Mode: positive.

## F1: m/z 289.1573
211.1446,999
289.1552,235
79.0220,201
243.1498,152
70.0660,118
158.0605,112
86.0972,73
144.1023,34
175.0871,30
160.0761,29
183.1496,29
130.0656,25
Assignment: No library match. No confident formula. Fragments with one fitting formula: 86.0972 C5H12N+, 70.0660 C4H8N+. tR 4.5 min.

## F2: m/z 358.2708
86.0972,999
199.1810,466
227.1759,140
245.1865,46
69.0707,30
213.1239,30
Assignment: Likely formula C18H35N3O4 ([M+H]+, ion C18H36N3O4+). Confidence 0.98. tR 4.5 min.
Ranked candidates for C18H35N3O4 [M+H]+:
15% Leu-leu-leu, CC(C)CC(N)C(=O)NC(CC(C)C)C(=O)NC(CC(C)C)C(=O)O
4% Ile-Ile-Ile, CCC(C)C(N)C(=O)NC(C(=O)NC(C(=O)O)C(C)CC)C(C)CC
81% none of these
Assigned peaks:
86.0972 C5H12N+
199.1810 C11H23N2O+
227.1759 C12H23N2O2+
245.1865 C12H25N2O3+

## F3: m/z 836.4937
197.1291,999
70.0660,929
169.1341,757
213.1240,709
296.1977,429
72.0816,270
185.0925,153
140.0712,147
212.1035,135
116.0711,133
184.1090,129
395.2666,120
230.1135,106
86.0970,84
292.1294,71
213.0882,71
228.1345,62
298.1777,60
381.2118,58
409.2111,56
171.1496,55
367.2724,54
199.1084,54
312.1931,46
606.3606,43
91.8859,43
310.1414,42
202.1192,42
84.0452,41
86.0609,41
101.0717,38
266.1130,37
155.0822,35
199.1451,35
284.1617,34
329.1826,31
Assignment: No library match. No confident formula. Fragments with one fitting formula: 171.1496 C9H19N2O+, 169.1341 C9H17N2O+, 140.0712 C7H10NO2+, 116.0711 C5H10NO2+, 86.0970 C5H12N+, 72.0816 C4H10N+. tR 4.4 min.

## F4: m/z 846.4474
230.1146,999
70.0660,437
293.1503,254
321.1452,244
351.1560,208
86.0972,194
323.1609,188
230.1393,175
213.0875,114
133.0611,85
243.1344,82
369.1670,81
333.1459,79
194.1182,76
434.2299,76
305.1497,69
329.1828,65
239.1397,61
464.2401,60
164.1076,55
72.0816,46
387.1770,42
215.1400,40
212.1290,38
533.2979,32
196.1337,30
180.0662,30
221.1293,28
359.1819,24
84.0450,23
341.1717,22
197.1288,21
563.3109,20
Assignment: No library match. No confident formula. Fragments with one fitting formula: 164.1076 C10H14NO+, 86.0972 C5H12N+. tR 4.5 min.

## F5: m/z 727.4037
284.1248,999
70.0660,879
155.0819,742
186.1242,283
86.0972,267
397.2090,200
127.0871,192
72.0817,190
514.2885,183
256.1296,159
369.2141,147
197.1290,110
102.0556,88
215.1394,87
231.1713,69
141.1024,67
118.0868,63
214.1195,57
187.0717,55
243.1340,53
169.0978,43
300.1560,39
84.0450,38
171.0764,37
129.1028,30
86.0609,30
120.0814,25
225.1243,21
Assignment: Best ion formula, uncertain: C32H55N8O11+. Confidence 0.64. tR 4.4 min.
Assigned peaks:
70.0660 C4H8N+
72.0817 C4H10N+
86.0972 C5H12N+
102.0556 C4H8NO2+
118.0868 C5H12NO2+
127.0871 C6H11N2O+
141.1024 C7H13N2O+
155.0819 C7H11N2O2+
169.0978 C8H13N2O2+
186.1242 C8H16N3O2+
187.0717 C7H11N2O4+
197.1290 C10H17N2O2+
214.1195 C9H16N3O3+
215.1394 C10H19N2O3+
231.1713 C11H23N2O3+
243.1340 C11H19N2O4+
256.1296 C11H18N3O4+
284.1248 C12H18N3O5+
514.2885 C23H40N5O8+

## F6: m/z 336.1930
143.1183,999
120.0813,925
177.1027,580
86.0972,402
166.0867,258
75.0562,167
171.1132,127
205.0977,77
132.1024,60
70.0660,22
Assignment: [M+H]+ of C17H25N3O4; a weak lead is Gly-Leu-Phe, CC(C)CC(NC(=O)CN)C(=O)NC(Cc1ccccc1)C(=O)O or something close to it. Confidence 0.52. tR 4.4 min.
Ranked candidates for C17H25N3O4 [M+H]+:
29% Gly-Leu-Phe, CC(C)CC(NC(=O)CN)C(=O)NC(Cc1ccccc1)C(=O)O
5% Gly-Phe-Leu, CC(C)CC(NC(=O)C(Cc1ccccc1)NC(=O)CN)C(=O)O
5% Gly-Phe-Ile, CCC(C)C(NC(=O)C(Cc1ccccc1)NC(=O)CN)C(=O)O
5% Gly-Ile-Phe, CCC(C)C(NC(=O)CN)C(=O)NC(Cc1ccccc1)C(=O)O
56% none of these
Assigned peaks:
75.0562 C2H7N2O+
86.0972 C5H12N+
120.0813 C8H10N+
132.1024 C6H14NO2+
143.1183 C7H15N2O+
166.0867 C9H12NO2+
171.1132 C8H15N2O2+
177.1027 C10H13N2O+
205.0977 C11H13N2O2+

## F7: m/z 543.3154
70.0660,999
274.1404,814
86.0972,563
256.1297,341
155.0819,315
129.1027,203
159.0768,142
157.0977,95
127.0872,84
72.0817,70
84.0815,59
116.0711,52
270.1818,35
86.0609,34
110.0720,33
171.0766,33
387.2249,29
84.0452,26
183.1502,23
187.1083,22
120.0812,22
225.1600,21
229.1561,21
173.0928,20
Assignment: Best ion formula, uncertain: C24H43N6O8+. This scan alone may not settle the call. Confidence 0.74. tR 4.4 min.
Assigned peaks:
70.0660 C4H8N+
72.0817 C4H10N+
84.0815 C5H10N+
86.0972 C5H12N+
116.0711 C5H10NO2+
127.0872 C6H11N2O+
129.1027 C6H13N2O+
155.0819 C7H11N2O2+
157.0977 C7H13N2O2+
159.0768 C6H11N2O3+
256.1297 C11H18N3O4+
274.1404 C11H20N3O5+

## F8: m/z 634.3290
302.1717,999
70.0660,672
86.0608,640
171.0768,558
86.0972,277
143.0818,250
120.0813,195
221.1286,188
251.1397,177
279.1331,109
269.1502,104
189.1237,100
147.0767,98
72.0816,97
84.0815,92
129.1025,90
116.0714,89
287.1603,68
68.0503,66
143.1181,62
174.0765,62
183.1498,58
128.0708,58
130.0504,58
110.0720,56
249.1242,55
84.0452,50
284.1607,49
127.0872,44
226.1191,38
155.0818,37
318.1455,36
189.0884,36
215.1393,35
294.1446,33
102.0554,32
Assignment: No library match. No confident formula. Fragments with one fitting formula: 171.0768 C7H11N2O3+, 147.0767 C5H11N2O3+, 143.1181 C7H15N2O+, 143.0818 C6H11N2O2+, 130.0504 C5H8NO3+, 129.1025 C6H13N2O+, 128.0708 C6H10NO2+, 120.0813 C8H10N+, 116.0714 C5H10NO2+, 110.0720 C5H8N3+, 86.0972 C5H12N+, 86.0608 C4H8NO+, 84.0815 C5H10N+, 72.0816 C4H10N+, 70.0660 C4H8N+, 68.0503 C4H6N+. tR 4.5 min.

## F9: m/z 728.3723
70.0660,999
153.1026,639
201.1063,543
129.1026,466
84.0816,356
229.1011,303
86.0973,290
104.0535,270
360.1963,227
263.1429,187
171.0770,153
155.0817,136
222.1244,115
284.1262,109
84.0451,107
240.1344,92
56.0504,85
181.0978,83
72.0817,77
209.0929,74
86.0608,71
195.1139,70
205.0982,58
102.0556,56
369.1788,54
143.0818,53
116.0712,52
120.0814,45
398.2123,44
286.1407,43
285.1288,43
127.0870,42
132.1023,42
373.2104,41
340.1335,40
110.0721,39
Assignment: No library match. No confident formula. Fragments with one fitting formula: 171.0770 C7H11N2O3+, 155.0817 C7H11N2O2+, 153.1026 C8H13N2O+, 143.0818 C6H11N2O2+, 129.1026 C6H13N2O+, 116.0712 C5H10NO2+, 102.0556 C4H8NO2+, 86.0973 C5H12N+, 86.0608 C4H8NO+, 84.0816 C5H10N+, 84.0451 C4H6NO+, 70.0660 C4H8N+. tR 4.4 min.

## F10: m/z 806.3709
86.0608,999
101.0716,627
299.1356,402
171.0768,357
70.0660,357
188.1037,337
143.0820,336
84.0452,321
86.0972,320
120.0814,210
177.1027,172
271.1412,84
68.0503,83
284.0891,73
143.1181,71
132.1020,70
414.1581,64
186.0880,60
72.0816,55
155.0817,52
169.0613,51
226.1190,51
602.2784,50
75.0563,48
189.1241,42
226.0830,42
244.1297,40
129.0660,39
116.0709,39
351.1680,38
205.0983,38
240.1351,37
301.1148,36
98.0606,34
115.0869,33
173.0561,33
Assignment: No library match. No confident formula. Fragments with one fitting formula: 171.0768 C7H11N2O3+, 169.0613 C7H9N2O3+, 155.0817 C7H11N2O2+, 143.1181 C7H15N2O+, 143.0820 C6H11N2O2+, 132.1020 C6H14NO2+, 120.0814 C8H10N+, 101.0716 C4H9N2O+, 86.0972 C5H12N+, 86.0608 C4H8NO+, 84.0452 C4H6NO+, 72.0816 C4H10N+, 70.0660 C4H8N+, 68.0503 C4H6N+. tR 4.5 min.

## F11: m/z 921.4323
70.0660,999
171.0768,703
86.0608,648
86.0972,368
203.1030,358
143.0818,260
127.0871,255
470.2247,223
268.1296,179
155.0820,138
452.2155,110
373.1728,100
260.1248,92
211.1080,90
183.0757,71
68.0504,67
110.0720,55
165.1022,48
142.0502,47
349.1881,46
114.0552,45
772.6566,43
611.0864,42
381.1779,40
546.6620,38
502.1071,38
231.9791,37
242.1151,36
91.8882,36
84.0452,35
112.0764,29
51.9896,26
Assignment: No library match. No confident formula. Fragments with one fitting formula: 171.0768 C7H11N2O3+, 155.0820 C7H11N2O2+, 143.0818 C6H11N2O2+, 127.0871 C6H11N2O+, 110.0720 C5H8N3+, 86.0972 C5H12N+, 86.0608 C4H8NO+. tR 4.4 min.

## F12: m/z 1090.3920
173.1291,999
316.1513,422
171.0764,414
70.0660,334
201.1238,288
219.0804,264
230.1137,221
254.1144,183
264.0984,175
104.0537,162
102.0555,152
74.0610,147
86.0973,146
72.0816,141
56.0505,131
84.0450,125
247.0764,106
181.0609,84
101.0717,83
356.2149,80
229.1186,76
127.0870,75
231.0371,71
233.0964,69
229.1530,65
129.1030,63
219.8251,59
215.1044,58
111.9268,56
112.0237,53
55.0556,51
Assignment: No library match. No confident formula. Fragments with one fitting formula: 173.1291 C8H17N2O2+, 171.0764 C7H11N2O3+, 129.1030 C6H13N2O+, 127.0870 C6H11N2O+, 102.0555 C4H8NO2+, 101.0717 C4H9N2O+, 86.0973 C5H12N+, 84.0450 C4H6NO+, 72.0816 C4H10N+. tR 4.5 min.

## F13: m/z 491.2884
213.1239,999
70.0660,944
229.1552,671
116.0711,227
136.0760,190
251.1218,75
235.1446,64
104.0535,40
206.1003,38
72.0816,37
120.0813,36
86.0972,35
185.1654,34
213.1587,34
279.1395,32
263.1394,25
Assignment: Likely formula C25H38N4O6 ([M+H]+, ion C25H39N4O6+). This scan alone may not settle the call. Confidence 0.86. tR 4.4 min.
Ranked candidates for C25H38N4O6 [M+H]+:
30% tyrosyl-l-valyl-l-prolyl-l-leucine, CC(C)CC(NC(=O)C1CCCN1C(=O)C(NC(=O)C(N)Cc1ccc(O)cc1)C(C)C)C(=O)O
4% CCC(C)C(NC(=O)C1CCCN1C(=O)C(NC(=O)C(N)Cc1ccc(O)cc1)C(C)C)C(=O)O (in silico)
66% none of these
Assigned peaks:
70.0660 C4H8N+
116.0711 C5H10NO2+
136.0760 C8H10NO+
213.1239 C10H17N2O3+
229.1552 C11H21N2O3+
235.1446 C13H19N2O2+

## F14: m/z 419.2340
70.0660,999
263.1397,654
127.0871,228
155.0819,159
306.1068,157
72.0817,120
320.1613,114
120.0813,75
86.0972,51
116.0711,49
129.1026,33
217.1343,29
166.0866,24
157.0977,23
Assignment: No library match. No confident formula. Fragments with one fitting formula: 155.0819 C7H11N2O2+, 127.0871 C6H11N2O+, 120.0813 C8H10N+, 86.0972 C5H12N+. tR 4.3 min.

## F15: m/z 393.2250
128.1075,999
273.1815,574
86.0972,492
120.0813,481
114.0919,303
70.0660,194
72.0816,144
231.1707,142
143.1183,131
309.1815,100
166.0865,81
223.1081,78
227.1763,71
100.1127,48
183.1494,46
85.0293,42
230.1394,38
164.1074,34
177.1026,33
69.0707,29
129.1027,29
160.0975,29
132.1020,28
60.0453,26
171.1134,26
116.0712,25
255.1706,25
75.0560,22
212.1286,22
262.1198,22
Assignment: Likely formula C17H32N2O8 ([M+H]+, ion C17H33N2O8+). Likely class: Carboxylic acids and derivatives. Confidence 0.86. tR 4.5 min.
Assigned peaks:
70.0660 C4H8N+
72.0816 C4H10N+
85.0293 C4H5O2+
86.0972 C5H12N+
100.1127 C6H14N+
114.0919 C6H12NO+
120.0813 C8H10N+
128.1075 C7H14NO+
143.1183 C7H15N2O+
166.0865 C9H12NO2+
183.1494 C10H19N2O+
227.1763 C12H23N2O2+
231.1707 C11H23N2O3+
273.1815 C13H25N2O4+
309.1815 C16H25N2O4+ (CH8O4 lost)

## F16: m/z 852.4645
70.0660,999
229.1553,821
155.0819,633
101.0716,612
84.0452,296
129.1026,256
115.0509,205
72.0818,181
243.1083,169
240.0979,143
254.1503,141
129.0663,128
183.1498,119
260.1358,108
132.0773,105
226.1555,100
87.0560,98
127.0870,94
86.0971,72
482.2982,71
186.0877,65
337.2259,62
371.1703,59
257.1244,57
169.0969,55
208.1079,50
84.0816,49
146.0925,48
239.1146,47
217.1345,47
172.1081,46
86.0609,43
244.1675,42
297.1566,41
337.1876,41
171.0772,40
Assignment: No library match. No confident formula. Fragments with one fitting formula: 155.0819 C7H11N2O2+, 129.1026 C6H13N2O+, 129.0663 C5H9N2O2+, 127.0870 C6H11N2O+, 115.0509 C4H7N2O2+, 101.0716 C4H9N2O+, 87.0560 C3H7N2O+, 86.0971 C5H12N+, 84.0452 C4H6NO+, 70.0660 C4H8N+. tR 4.3 min.

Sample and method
Species: Bacteroides vulgatus
Acquired on: Q Exactive
Extract: methanol-water 1:1
Treatment: chemical mixture added
Time: 18 h
Method: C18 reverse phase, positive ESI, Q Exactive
Strain: ATCC 8482
Title: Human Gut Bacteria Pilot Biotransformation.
